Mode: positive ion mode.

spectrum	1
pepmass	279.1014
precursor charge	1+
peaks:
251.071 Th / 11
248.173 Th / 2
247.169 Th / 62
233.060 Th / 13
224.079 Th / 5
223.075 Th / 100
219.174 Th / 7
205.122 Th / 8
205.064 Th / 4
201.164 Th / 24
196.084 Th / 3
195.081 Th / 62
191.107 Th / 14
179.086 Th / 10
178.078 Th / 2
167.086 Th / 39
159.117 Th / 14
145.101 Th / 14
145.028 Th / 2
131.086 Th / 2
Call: C18H15O3+; most likely C18H14O3 as [M+H]+. No structure assigned. Estimated probability 0.75. Elutes at 18.4 min.
Peak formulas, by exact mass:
  251.071 C16H11O3+
  233.060 C16H9O2+
  223.075 C15H11O2+
  195.081 C14H11O+
  179.086 C14H11+
  167.086 C13H11+
Structure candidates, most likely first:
  2-ethoxy-3-phenylnaphthalene-1,4-dione, CCOC1=C(c2ccccc2)C(=O)c2ccccc2C1=O as [M+H]+ (0.34)
  ethyl 2-benzyl-3-oxo-1-benzofuran-2-carboxylate, CCOC(=O)C1(Cc2ccccc2)Oc2ccccc2C1=O as [M+H-H2O]+ (0.04)
  2-ethoxy-6-phenylnaphthalene-1,4-dione, CCOC1=CC(=O)c2cc(-c3ccccc3)ccc2C1=O as [M+H]+ (0.03)
  not listed (0.59)

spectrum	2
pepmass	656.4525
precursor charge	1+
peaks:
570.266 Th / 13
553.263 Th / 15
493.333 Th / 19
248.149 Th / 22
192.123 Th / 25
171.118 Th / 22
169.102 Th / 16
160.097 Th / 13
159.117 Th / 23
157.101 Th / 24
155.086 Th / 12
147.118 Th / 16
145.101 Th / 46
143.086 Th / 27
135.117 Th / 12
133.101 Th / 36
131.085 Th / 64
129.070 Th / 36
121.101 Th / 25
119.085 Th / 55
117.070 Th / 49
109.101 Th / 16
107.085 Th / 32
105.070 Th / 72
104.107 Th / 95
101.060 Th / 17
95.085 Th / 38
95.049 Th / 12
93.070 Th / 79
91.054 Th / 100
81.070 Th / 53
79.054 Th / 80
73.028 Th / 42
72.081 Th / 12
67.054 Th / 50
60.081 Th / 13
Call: Tentative formulas, best first: C39H62NO7+ (score 0.76, explains 100%). If right, neutral C39H61NO7, [M+H]+. If C39H62NO7+: fragment formulas: 248.149 C11H22NO5+, 192.123 C8H18NO4+, 171.118 C13H15+, 169.102 C13H13+, 160.097 C7H14NO3+, 159.117 C12H15+, 157.101 C12H13+, 155.086 C12H11+, 147.118 C11H15+, 145.101 C11H13+, 143.086 C11H11+, 135.117 C10H15+, 133.101 C10H13+, 131.085 C10H11+, 129.070 C10H9+, 121.101 C9H13+, 119.085 C9H11+, 117.070 C9H9+, 109.101 C8H13+, 107.085 C8H11+, 105.070 C8H9+, 104.107 C5H14NO+, 101.060 C5H9O2+, 95.085 C7H11+, 95.049 C6H7O+, 93.070 C7H9+, 91.054 C7H7+, 81.070 C6H9+, 79.054 C6H7+, 73.028 C3H5O2+, 72.081 C4H10N+, 67.054 C5H7+, 60.081 C3H10N+. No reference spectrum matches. Elutes at 18.6 min.

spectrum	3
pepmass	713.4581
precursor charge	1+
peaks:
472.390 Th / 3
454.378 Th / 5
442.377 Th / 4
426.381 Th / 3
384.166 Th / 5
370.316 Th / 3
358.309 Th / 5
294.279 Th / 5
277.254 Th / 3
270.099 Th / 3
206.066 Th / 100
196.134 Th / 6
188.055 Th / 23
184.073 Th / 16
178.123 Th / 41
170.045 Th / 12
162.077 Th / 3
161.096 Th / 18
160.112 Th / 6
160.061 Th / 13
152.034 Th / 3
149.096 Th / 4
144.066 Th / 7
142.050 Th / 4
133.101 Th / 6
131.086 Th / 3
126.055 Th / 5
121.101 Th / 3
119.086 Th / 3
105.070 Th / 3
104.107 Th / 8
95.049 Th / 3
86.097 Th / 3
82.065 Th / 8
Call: Best ion formula, uncertain: C37H65N2O11+. Estimated probability 0.79. Elutes at 18.6 min.
Peak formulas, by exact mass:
  384.166 C18H26NO8+
  358.309 C24H40NO+
  294.279 C19H36NO+
  206.066 C7H12NO6+
  196.134 C11H18NO2+
  188.055 C7H10NO5+
  184.073 C9H12O4+•
  178.123 C11H16NO+
  170.045 C7H8NO4+
  161.096 C11H13O+
  160.112 C11H14N+
  160.061 C6H10NO4+
  149.096 C10H13O+
  144.066 C6H10NO3+
  133.101 C10H13+
  126.055 C6H8NO2+
  104.107 C5H14NO+
  82.065 C5H8N+

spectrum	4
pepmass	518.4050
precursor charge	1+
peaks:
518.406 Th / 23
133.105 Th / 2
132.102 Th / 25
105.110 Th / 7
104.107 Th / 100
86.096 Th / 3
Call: Tentatively LDGCC 18:0, CCCCCCCCCCCCCCCCCC(=O)OCC(O)COC(OCC[N+](C)(C)C)C(=O)[O-] or a related isomer (C28H55NO7, [M+H]+). Estimated probability 0.63. Elutes at 18.6 min.
Peak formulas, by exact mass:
  518.406 C28H56NO7+ precursor
  132.102 C6H14NO2+
  104.107 C5H14NO+
Structure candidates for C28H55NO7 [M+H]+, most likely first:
  LDGCC 18:0, CCCCCCCCCCCCCCCCCC(=O)OCC(O)COC(OCC[N+](C)(C)C)C(=O)[O-] (0.63)
  not listed (0.37)

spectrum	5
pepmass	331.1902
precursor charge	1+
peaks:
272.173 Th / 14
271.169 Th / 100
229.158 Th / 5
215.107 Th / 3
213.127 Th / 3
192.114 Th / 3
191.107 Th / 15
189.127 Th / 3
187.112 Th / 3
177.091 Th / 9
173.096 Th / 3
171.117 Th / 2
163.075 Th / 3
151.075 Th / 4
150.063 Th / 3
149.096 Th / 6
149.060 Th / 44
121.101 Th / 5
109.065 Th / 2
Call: C20H27O4+; most likely C20H26O4 as [M+H]+. No structure assigned. Estimated probability 0.84. Elutes at 18.7 min.
Peak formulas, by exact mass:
  271.169 C18H23O2+
  229.158 C16H21O+
  191.107 C12H15O2+
  177.091 C11H13O2+
  149.096 C10H13O+
  149.060 C9H9O2+
  121.101 C9H13+

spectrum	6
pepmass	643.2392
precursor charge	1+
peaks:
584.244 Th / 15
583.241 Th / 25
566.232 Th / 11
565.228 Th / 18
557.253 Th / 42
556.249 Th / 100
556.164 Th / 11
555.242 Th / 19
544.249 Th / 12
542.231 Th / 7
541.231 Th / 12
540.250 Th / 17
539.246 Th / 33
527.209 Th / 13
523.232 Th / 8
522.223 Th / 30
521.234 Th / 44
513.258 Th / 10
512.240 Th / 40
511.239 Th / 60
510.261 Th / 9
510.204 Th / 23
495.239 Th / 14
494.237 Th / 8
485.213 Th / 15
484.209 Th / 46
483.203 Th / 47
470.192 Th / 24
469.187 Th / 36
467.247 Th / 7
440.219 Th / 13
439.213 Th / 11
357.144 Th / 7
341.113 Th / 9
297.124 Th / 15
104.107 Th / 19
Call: Best ion formula, uncertain: C34H35N4O9+. This scan alone may not settle the call. Elutes at 18.7 min.

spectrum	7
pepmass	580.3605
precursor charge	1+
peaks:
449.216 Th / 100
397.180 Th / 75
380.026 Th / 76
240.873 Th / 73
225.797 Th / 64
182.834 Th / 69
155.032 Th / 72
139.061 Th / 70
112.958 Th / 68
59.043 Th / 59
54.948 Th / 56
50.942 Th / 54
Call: Ion formula C28H55NO9P+; adduct and structure open. This scan alone may not settle the call. Elutes at 18.7 min.

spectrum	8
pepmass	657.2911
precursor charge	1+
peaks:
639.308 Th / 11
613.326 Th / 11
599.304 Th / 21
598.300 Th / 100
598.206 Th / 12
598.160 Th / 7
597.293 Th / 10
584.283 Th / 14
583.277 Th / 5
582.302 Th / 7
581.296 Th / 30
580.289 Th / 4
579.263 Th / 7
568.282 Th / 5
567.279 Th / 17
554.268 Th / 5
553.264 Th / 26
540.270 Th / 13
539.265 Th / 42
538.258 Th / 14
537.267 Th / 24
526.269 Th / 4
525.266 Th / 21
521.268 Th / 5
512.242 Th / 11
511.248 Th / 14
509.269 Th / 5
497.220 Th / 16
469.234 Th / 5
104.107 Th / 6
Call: Best ion formula, uncertain: C36H41N4O8+. This scan alone may not settle the call. Elutes at 18.8 min.

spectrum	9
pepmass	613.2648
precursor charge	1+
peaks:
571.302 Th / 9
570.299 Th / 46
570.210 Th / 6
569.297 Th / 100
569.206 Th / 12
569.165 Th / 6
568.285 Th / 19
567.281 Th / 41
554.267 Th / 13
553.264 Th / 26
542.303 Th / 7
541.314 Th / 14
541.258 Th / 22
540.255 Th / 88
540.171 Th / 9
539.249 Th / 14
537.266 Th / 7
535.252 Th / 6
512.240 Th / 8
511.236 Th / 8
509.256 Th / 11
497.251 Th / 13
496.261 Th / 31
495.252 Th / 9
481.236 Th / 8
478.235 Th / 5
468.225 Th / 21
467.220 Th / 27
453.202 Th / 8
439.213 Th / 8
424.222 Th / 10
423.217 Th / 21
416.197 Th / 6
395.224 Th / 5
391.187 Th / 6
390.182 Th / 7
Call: Best ion formula, uncertain: C34H37N4O7+. This scan alone may not settle the call. Elutes at 18.8 min.

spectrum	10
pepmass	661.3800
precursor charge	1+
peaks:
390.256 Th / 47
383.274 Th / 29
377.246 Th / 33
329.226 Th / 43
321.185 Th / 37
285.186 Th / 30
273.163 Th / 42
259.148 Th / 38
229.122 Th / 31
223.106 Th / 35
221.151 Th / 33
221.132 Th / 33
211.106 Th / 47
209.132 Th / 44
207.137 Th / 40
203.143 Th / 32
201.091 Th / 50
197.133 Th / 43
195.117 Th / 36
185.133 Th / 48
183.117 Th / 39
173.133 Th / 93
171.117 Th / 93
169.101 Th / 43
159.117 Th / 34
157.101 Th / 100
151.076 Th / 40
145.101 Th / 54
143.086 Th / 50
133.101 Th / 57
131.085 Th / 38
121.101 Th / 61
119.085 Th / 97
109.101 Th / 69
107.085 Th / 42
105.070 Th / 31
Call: Fragments with one fitting formula: 173.133 C13H17+, 171.117 C13H15+, 169.101 C13H13+, 159.117 C12H15+, 157.101 C12H13+, 145.101 C11H13+, 143.086 C11H11+, 133.101 C10H13+, 131.085 C10H11+, 121.101 C9H13+, 119.085 C9H11+, 109.101 C8H13+, 107.085 C8H11+, 105.070 C8H9+. No confident formula. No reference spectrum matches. Elutes at 18.8 min.

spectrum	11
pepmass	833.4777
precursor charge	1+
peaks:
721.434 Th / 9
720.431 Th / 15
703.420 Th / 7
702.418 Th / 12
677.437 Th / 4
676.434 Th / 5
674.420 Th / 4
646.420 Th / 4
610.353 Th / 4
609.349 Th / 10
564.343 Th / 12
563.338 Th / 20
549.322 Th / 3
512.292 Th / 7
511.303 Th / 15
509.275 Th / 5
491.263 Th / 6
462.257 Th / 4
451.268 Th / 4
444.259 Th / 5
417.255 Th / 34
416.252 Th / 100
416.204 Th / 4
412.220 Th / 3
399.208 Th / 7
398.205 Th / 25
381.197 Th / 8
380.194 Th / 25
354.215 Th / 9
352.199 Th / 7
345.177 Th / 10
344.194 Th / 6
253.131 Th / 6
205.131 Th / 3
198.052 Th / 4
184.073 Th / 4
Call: C43H66N6NaO9+; most likely C43H66N6O9 as [M+Na]+. No structure assigned. This scan alone may not settle the call. Estimated probability 0.84. Elutes at 18.9 min.
Peak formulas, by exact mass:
  564.343 C33H46N3O5+
  416.252 C21H35N3NaO4+
  398.205 C20H29N3NaO4+
  380.194 C20H27N3NaO3+
  354.215 C19H29N3NaO2+
  345.177 C14H25N4O6+
  253.131 C14H18N2NaO+
  198.052 C10H9NNaO2+

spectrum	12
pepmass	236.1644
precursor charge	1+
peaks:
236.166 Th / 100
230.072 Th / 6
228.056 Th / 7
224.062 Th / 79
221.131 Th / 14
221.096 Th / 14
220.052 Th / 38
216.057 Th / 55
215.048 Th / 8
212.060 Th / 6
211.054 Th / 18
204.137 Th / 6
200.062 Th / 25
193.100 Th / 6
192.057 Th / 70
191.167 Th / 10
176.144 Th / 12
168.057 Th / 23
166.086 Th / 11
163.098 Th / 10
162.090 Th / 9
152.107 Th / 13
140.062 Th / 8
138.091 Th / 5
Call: Ion formula C14H22NO2+; adduct and structure open. This scan alone may not settle the call. Elutes at 18.9 min.

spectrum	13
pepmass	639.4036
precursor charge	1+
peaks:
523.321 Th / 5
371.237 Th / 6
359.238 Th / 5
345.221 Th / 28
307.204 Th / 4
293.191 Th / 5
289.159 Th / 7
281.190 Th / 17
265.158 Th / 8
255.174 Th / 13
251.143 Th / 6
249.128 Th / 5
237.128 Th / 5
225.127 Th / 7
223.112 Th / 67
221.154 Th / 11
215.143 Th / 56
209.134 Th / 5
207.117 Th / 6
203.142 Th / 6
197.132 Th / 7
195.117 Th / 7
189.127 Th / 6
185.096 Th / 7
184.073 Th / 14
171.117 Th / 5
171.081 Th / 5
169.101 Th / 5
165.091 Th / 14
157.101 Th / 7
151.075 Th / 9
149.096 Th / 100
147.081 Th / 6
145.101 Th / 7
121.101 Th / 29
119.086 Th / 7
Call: Best ion formula, uncertain: C42H55O5+. Estimated probability 0.63. Elutes at 18.9 min.
Peak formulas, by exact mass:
  523.321 C36H43O3+
  371.237 C27H31O+
  359.238 C26H31O+
  345.221 C25H29O+
  293.191 C21H25O+
  289.159 C21H21O+
  281.190 C20H25O+
  265.158 C19H21O+
  255.174 C18H23O+
  251.143 C18H19O+
  249.128 C18H17O+
  237.128 C17H17O+
  225.127 C16H17O+
  223.112 C16H15O+
  221.154 C14H21O2+
  215.143 C15H19O+
  207.117 C16H15+
  197.132 C15H17+
  195.117 C15H15+
  189.127 C13H17O+
  185.096 C13H13O+
  184.073 C9H12O4+•
  171.117 C13H15+
  171.081 C12H11O+
  169.101 C13H13+
  165.091 C10H13O2+
  157.101 C12H13+
  151.075 C9H11O2+
  149.096 C10H13O+
  147.081 C10H11O+
  145.101 C11H13+
  121.101 C9H13+
  119.086 C9H11+

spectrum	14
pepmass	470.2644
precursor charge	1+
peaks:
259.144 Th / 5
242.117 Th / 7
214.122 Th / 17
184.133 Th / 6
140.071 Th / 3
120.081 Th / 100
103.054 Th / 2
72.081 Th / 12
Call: Best ion formula, uncertain: C26H36N3O5+. Estimated probability 0.69. Elutes at 19.1 min.
Peak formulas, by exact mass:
  259.144 C15H19N2O2+
  242.117 C15H16NO2+
  214.122 C14H16NO+
  184.133 C10H18NO2+
  120.081 C8H10N+
  72.081 C4H10N+

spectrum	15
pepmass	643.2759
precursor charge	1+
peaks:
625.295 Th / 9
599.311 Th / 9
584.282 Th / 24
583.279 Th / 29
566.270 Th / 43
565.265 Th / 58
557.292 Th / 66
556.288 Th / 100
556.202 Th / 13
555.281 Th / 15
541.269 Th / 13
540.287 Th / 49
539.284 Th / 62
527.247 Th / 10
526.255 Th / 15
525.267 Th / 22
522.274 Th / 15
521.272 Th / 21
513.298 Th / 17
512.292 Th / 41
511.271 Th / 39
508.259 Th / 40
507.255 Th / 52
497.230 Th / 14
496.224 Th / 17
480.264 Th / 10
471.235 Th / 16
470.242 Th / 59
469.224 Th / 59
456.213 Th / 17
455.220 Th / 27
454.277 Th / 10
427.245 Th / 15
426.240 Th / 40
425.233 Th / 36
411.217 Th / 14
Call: C35H39N4O8+; most likely C35H38N4O8 as [M+H]+. No structure assigned. This scan alone may not settle the call. Estimated probability 0.75. Elutes at 19.3 min.
Peak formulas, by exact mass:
  541.269 C33H37N2O5+
  540.287 C33H38N3O4+
  522.274 C33H36N3O3+
  512.292 C32H38N3O3+
  508.259 C32H34N3O3+
  497.230 C27H33N2O7+
  480.264 C31H34N3O2+
  470.242 C26H34N2O6+•
  456.213 C24H30N3O6+
  455.220 C28H29N3O3+•

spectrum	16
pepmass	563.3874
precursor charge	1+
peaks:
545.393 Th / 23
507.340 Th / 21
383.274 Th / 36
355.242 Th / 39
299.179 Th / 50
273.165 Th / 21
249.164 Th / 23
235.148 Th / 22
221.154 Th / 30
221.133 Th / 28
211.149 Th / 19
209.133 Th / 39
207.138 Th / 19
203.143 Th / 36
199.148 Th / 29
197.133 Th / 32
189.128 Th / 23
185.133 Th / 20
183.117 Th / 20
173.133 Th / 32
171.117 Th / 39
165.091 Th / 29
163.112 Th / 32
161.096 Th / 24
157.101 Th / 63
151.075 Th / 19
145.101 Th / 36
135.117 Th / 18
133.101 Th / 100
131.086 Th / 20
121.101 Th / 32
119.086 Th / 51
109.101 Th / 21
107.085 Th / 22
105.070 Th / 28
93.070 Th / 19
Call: C40H51O2+; most likely C40H50O2 as [M+H]+. No structure assigned. Likely class: Prenol lipids. Estimated probability 0.88. Elutes at 19.4 min.
Peak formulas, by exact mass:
  383.274 C29H35+
  355.242 C27H31+
  299.179 C23H23+
  249.164 C19H21+
  235.148 C18H19+
  221.154 C14H21O2+
  221.133 C17H17+
  211.149 C16H19+
  209.133 C16H17+
  207.138 C13H19O2+
  203.143 C14H19O+
  199.148 C15H19+
  197.133 C15H17+
  189.128 C13H17O+
  185.133 C14H17+
  183.117 C14H15+
  173.133 C13H17+
  171.117 C13H15+
  165.091 C10H13O2+
  163.112 C11H15O+
  161.096 C11H13O+
  157.101 C12H13+
  151.075 C9H11O2+
  145.101 C11H13+
  135.117 C10H15+
  133.101 C10H13+
  131.086 C10H11+
  121.101 C9H13+
  119.086 C9H11+
  109.101 C8H13+
  107.085 C8H11+
  105.070 C8H9+
  93.070 C7H9+

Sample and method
Source given for the study: environmental samples
Mass spectrometer: Q Exactive
Preparation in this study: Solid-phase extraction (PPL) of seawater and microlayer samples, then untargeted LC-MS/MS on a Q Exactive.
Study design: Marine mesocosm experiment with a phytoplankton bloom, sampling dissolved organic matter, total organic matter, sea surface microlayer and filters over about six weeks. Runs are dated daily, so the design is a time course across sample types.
Setting: seaspray mesocosm
Extract: solid-phase extraction (PPL)
Material: total organic matter
Dataset: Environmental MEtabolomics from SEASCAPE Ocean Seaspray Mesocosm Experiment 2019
